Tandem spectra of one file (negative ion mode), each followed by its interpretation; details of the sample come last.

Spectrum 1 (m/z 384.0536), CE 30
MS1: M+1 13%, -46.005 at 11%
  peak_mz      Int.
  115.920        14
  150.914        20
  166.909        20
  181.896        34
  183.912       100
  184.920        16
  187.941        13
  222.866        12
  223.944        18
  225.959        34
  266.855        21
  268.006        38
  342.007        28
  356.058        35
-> Reads as inorganic or metal-containing ion. (p = 0.80). Retention time: 3188 s.

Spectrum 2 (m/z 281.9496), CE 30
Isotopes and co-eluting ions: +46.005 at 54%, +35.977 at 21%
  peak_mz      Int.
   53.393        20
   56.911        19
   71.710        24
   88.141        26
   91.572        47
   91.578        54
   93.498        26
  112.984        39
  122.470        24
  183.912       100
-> Reads as inorganic or metal-containing ion. A better scan would help confirm this. (p = 0.78). Retention time: 3188 s.

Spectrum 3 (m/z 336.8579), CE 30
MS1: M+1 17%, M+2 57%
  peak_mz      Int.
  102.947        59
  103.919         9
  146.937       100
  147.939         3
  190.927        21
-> Reads as inorganic or metal-containing ion. (p = 0.80). Retention time: 3190 s.

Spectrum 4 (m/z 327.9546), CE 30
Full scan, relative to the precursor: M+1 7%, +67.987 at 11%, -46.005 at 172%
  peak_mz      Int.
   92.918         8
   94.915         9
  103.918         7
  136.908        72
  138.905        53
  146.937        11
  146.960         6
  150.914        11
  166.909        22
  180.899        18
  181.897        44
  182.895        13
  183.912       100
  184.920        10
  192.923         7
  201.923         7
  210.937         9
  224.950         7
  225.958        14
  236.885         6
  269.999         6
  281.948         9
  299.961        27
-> Reads as inorganic or metal-containing ion. (p = 0.80). Retention time: 3190 s.

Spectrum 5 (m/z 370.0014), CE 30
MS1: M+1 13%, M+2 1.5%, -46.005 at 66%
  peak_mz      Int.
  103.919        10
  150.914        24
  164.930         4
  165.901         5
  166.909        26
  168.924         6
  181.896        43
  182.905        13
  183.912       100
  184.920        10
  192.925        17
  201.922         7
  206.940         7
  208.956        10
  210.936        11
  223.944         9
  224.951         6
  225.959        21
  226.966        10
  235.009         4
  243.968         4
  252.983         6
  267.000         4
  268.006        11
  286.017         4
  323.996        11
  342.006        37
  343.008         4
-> Reads as inorganic or metal-containing ion. (p = 0.80). Retention time: 3196 s.

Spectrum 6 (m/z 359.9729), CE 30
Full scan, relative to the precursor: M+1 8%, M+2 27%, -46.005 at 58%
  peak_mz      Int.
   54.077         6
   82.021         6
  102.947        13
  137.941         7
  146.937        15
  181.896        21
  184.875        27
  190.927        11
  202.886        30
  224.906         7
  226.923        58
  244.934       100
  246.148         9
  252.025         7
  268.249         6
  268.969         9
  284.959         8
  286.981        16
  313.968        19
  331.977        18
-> Reads as inorganic or metal-containing ion. (p = 0.80). Retention time: 3206 s.

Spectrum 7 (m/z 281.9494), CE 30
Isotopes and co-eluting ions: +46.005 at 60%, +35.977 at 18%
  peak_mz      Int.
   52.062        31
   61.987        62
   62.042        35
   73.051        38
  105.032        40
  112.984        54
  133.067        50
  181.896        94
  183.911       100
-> Reads as inorganic or metal-containing ion. (p = 0.80). Retention time: 3206 s.

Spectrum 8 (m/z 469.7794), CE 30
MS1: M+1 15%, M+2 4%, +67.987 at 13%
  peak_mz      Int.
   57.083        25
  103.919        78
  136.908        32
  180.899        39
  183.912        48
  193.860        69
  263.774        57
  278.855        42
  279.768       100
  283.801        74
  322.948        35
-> Reads as inorganic or metal-containing ion. (p = 0.80). Retention time: 3206 s.

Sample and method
Source given for the study: Reticulitermes speratus
MS platform: Q Exactive
Sample metadata: organism: Reticulitermes speratus; tissue: Soldier midgut content; isolate: SMC_MT548
Accession: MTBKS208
